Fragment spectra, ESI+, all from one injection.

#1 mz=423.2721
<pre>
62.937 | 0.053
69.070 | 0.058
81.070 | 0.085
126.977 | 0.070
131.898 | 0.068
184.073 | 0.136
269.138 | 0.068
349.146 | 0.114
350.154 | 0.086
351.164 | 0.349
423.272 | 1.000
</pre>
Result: Low-mass fragments fit 81.070 C6H9+, 69.070 C5H9+. RT 380 s.

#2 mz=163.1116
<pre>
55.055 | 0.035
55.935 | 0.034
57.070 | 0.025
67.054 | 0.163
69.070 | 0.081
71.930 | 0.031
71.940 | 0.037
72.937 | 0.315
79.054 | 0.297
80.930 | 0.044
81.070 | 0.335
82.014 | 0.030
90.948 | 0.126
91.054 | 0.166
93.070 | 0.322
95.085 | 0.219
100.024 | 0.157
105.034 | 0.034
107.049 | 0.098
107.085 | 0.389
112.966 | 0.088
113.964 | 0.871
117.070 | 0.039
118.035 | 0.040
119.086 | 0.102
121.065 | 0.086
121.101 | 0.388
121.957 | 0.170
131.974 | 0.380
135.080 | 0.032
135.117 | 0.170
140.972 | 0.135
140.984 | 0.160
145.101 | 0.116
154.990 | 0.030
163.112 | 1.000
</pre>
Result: Best ion formula, uncertain: C11H15O+. RT 414 s.
Possible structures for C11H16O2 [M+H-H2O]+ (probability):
  Dihydroactinidiolide, CC1(C)CCCC2(C)OC(=O)C=C12: 0.14
  something else: 0.86
Fragment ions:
  55.055 C4H7+
  67.054 C5H7+
  69.070 C5H9+
  79.054 C6H7+
  81.070 C6H9+
  91.054 C7H7+
  93.070 C7H9+
  95.085 C7H11+
  107.049 C7H7O+
  107.085 C8H11+
  117.070 C9H9+
  119.086 C9H11+
  121.065 C8H9O+
  121.101 C9H13+
  135.117 C10H15+
  145.101 C11H13+
  163.112 precursor

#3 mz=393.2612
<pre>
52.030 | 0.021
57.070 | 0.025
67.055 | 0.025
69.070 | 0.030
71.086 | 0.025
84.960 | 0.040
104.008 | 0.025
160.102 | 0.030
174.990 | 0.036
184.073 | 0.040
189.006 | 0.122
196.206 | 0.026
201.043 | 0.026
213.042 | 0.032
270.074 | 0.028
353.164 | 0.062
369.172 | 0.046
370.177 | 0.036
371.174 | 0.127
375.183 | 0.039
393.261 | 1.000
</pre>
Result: Low-mass fragments fit 71.086 C5H11+, 69.070 C5H9+, 67.055 C5H7+, 57.070 C4H9+. RT 414 s.

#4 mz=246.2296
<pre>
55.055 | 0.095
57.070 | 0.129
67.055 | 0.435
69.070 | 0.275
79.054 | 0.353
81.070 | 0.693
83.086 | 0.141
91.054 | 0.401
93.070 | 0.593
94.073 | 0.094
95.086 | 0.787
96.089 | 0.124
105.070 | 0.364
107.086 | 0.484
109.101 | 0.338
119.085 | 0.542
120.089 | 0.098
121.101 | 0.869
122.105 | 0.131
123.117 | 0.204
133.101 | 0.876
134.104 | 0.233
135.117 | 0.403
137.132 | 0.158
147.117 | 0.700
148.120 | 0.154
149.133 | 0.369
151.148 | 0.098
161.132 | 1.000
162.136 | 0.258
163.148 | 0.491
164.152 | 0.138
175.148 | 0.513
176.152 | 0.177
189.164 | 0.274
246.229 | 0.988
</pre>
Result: Best ion formula, uncertain: C18H29+. What was isolated is the M+1 isotope of that ion. RT 436 s.

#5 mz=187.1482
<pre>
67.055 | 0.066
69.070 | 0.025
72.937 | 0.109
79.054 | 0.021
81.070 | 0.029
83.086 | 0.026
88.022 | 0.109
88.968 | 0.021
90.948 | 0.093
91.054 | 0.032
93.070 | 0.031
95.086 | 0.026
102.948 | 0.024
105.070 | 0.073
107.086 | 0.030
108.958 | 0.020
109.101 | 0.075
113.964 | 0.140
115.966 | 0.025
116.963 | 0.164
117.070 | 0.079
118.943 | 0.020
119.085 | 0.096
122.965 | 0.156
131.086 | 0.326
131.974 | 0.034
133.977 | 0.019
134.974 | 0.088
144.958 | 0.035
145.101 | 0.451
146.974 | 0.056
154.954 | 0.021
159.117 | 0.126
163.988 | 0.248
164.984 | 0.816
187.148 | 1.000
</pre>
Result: Composition C14H19+; not identified further. Another ion of the same compound would help confirm this. RT 437 s.

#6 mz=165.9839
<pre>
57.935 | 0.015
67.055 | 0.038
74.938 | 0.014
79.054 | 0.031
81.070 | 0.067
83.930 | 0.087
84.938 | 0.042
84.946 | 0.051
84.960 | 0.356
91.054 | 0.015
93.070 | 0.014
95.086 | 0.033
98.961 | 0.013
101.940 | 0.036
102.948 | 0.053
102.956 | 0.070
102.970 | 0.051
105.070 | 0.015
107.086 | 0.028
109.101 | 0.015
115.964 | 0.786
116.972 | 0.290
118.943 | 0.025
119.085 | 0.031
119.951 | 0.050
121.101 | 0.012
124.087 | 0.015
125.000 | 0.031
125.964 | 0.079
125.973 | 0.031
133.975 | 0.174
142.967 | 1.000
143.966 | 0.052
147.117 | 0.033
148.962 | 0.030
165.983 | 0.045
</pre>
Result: Reads as inorganic or metal-containing ion. RT 415 s.

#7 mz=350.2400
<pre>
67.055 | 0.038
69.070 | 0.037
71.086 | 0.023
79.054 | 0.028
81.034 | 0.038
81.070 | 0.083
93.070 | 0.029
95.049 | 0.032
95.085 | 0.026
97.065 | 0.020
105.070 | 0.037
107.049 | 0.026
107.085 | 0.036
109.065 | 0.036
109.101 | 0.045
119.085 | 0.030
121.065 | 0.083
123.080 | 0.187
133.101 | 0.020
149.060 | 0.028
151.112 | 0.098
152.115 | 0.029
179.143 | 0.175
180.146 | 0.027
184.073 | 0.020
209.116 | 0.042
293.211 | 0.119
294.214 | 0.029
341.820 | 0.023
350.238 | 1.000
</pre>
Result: Low-mass fragments fit 151.112 C10H15O+, 133.101 C10H13+, 123.080 C8H11O+, 121.065 C8H9O+, 119.085 C9H11+, 109.101 C8H13+, 109.065 C7H9O+, 107.085 C8H11+, 107.049 C7H7O+, 105.070 C8H9+, 97.065 C6H9O+, 95.085 C7H11+, 95.049 C6H7O+, 93.070 C7H9+, 81.070 C6H9+, 81.034 C5H5O+, 79.054 C6H7+, 71.086 C5H11+, 69.070 C5H9+, 67.055 C5H7+. RT 421 s.

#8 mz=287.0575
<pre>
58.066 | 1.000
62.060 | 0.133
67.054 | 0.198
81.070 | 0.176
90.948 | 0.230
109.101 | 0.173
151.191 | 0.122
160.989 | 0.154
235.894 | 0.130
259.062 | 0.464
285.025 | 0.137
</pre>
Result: Losses from the precursor: CO to 259.062. Low-mass fragments fit 109.101 C8H13+, 81.070 C6H9+, 67.054 C5H7+, 62.060 C2H8NO+, 58.066 C3H8N+. RT 402 s.

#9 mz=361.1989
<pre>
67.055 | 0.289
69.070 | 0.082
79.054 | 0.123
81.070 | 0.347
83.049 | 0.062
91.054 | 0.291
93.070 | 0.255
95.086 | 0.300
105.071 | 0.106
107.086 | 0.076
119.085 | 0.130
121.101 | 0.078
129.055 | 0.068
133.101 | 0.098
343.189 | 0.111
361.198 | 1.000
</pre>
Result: Best ion formula, uncertain: C19H30NaO5+. RT 375 s.
Fragment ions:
  67.055 C5H7+
  69.070 C5H9+
  79.054 C6H7+
  81.070 C6H9+
  83.049 C5H7O+
  91.054 C7H7+
  93.070 C7H9+
  95.086 C7H11+
  105.071 C8H9+
  107.086 C8H11+
  119.085 C9H11+
  121.101 C9H13+
  129.055 C6H9O3+
  133.101 C10H13+
  343.189 C19H28NaO4+
  361.198 precursor

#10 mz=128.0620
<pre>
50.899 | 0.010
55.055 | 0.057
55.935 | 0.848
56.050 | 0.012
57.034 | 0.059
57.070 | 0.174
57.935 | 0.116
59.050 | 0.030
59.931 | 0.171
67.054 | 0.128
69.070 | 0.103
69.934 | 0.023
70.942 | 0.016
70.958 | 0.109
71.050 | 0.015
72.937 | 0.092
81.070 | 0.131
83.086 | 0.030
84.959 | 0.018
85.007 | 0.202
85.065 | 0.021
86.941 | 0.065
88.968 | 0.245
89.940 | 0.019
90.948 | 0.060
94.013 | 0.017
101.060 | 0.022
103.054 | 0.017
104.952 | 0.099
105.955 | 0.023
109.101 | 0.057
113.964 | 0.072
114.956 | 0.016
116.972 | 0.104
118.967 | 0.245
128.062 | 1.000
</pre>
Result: Unknown. RT 388 s.

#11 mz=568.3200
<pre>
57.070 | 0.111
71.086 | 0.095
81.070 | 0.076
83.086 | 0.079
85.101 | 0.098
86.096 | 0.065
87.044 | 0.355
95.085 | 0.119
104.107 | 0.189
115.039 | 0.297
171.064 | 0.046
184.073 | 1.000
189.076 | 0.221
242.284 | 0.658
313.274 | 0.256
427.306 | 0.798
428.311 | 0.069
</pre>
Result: Low-mass fragments fit 115.039 C5H7O3+, 104.107 C5H14NO+, 95.085 C7H11+, 87.044 C4H7O2+, 86.096 C5H12N+, 85.101 C6H13+, 83.086 C6H11+, 81.070 C6H9+, 71.086 C5H11+, 57.070 C4H9+. Candidate ion formulas, none certain: C26H47N3NaO9+ 0.14. RT 383 s.

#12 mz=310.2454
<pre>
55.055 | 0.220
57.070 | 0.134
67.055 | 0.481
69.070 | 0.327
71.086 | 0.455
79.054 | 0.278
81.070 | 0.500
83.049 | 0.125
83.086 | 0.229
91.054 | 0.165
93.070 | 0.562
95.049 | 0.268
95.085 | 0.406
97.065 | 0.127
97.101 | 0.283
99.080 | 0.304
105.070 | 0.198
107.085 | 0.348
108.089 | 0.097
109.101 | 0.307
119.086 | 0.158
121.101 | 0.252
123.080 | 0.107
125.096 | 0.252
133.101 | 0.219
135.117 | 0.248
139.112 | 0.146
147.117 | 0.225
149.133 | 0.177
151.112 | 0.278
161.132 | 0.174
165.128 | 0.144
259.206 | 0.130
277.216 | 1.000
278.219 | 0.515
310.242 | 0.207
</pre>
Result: Best ion formula, uncertain: C19H33O3+. What was isolated is the M+1 isotope of that ion. RT 409 s.

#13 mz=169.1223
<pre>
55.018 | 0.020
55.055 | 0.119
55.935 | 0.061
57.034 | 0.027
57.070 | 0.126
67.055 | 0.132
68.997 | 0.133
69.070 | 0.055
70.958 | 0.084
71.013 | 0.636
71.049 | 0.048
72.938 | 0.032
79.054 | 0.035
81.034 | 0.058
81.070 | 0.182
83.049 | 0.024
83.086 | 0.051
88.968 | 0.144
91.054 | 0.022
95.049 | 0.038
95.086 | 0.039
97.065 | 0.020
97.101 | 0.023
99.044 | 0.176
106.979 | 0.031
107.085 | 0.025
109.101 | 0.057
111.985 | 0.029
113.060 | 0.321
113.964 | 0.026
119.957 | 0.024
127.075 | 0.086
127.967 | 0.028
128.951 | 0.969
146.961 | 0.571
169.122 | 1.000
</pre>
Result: Ion C10H17O2+, likely [M+H]+ of C10H16O2; structure open. RT 421 s.
Possible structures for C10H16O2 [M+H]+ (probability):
  dec-1-ene-1,3-dione, CCCCCCCC(=O)C=C=O: 0.16
  4-heptyloxet-2-one, CCCCCCCC1=CC(=O)O1: 0.04
  3-octylideneoxiran-2-one, CCCCCCCC=C1OC1=O: 0.03
  something else: 0.77
Fragment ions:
  55.055 C4H7+
  57.070 C4H9+
  67.055 C5H7+
  68.997 C3HO2+
  69.070 C5H9+
  71.013 C3H3O2+
  71.049 C4H7O+
  81.034 C5H5O+
  81.070 C6H9+
  83.086 C6H11+
  95.086 C7H11+
  99.044 C5H7O2+
  109.101 C8H13+
  113.060 C6H9O2+
  127.075 C7H11O2+
  169.122 precursor

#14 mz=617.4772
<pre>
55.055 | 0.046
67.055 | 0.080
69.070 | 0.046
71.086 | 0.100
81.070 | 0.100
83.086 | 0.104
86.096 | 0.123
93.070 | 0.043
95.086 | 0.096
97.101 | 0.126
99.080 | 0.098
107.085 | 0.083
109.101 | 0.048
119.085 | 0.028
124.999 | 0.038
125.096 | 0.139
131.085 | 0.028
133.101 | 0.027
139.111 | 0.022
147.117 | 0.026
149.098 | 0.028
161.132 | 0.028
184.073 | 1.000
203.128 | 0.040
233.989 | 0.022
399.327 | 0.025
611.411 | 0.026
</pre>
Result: Low-mass fragments fit 125.096 C8H13O+, 107.085 C8H11+, 99.080 C6H11O+, 97.101 C7H13+, 95.086 C7H11+, 86.096 C5H12N+, 83.086 C6H11+, 81.070 C6H9+, 71.086 C5H11+, 67.055 C5H7+. RT 390 s.

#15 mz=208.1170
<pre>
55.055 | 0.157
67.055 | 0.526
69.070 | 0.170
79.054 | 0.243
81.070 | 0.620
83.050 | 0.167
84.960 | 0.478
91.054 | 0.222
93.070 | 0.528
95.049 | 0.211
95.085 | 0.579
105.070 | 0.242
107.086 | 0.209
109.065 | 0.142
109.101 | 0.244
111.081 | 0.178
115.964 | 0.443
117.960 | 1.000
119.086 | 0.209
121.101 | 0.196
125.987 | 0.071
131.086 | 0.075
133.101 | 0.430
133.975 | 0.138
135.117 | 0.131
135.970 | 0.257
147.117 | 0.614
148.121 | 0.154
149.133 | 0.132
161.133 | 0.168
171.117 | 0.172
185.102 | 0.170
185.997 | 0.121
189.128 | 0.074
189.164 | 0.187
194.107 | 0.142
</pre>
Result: Low-mass fragments fit 161.133 C12H17+, 147.117 C11H15+, 135.117 C10H15+, 133.101 C10H13+, 131.086 C10H11+, 121.101 C9H13+, 119.086 C9H11+, 109.101 C8H13+, 107.086 C8H11+, 105.070 C8H9+, 95.085 C7H11+, 93.070 C7H9+, 91.054 C7H7+, 81.070 C6H9+, 79.054 C6H7+, 69.070 C5H9+, 67.055 C5H7+, 55.055 C4H7+. RT 395 s.

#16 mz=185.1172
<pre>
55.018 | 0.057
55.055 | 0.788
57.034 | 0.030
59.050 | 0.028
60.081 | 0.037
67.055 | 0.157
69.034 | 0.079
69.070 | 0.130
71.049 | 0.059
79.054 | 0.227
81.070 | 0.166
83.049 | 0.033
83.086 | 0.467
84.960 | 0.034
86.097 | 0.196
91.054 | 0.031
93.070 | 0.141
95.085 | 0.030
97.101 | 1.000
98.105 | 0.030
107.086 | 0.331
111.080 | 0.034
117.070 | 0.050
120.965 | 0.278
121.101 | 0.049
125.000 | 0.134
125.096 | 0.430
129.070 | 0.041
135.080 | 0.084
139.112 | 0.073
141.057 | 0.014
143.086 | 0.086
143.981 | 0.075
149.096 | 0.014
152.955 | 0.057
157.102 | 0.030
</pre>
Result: Losses from the precursor: C2H4O2 to 125.096. Low-mass fragments fit 139.112 C9H15O+, 125.096 C8H13O+, 107.086 C8H11+, 97.101 C7H13+, 93.070 C7H9+, 83.086 C6H11+, 81.070 C6H9+, 79.054 C6H7+, 71.049 C4H7O+, 69.070 C5H9+, 69.034 C4H5O+, 67.055 C5H7+, 55.055 C4H7+, 55.018 C3H3O+. RT 383 s.

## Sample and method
Sample origin: Mus musculus
Instrument: Q Exactive
This injection: material: kidney; sex: female; extract: methanol-water (1:1); method: C18 reverse phase, positive ESI, Q Exactive
Project: ABX 3D Mouse Plates 17-21
Repository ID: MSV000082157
